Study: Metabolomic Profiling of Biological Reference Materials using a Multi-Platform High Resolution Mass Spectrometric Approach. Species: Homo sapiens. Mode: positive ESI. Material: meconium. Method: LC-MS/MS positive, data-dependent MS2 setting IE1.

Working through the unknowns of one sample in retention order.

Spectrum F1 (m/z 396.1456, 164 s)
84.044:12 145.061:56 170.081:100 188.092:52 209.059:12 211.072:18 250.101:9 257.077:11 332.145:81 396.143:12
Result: Low-mass fragments fit 170.081 C8H12NO3+, 145.061 C5H9N2O3+, 84.044 C4H6NO+.

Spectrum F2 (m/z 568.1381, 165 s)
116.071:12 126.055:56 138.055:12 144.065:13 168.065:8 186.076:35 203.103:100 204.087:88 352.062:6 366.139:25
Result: Ranked ion formulas (unconfirmed): C27H26N3O9S+ (95% of fragment height). Low-mass fragments fit 168.065 C8H10NO3+, 144.065 C6H10NO3+, 138.055 C7H8NO2+, 126.055 C6H8NO2+, 116.071 C5H10NO2+.

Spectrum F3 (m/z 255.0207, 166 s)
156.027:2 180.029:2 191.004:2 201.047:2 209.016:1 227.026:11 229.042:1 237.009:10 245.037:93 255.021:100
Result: Likely metal adduct ion.

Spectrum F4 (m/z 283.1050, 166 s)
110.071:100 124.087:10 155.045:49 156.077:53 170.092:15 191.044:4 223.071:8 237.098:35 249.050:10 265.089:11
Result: Low-mass fragments fit 170.092 C7H12N3O2+, 156.077 C6H10N3O2+, 155.045 C6H7N2O3+, 124.087 C6H10N3+, 110.071 C5H8N3+. Commonly read as 110.071 (histidine immonium), though other structures fit.

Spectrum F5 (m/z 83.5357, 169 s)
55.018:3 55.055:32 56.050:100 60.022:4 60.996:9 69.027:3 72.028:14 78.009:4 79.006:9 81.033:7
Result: Not annotated.

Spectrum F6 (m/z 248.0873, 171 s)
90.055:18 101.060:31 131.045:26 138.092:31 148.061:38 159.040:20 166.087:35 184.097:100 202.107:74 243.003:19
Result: Low-mass fragments fit 148.061 C5H10NO4+, 90.055 C3H8NO2+.

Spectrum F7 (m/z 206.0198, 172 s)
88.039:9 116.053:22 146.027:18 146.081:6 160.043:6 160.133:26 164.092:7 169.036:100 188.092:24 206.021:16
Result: Low-mass fragments fit 88.039 C3H6NO2+.

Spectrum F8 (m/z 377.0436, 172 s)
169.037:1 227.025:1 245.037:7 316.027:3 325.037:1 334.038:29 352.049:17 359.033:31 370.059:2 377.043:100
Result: Precursor loses H2O to 359.033, HNCO to 334.038.
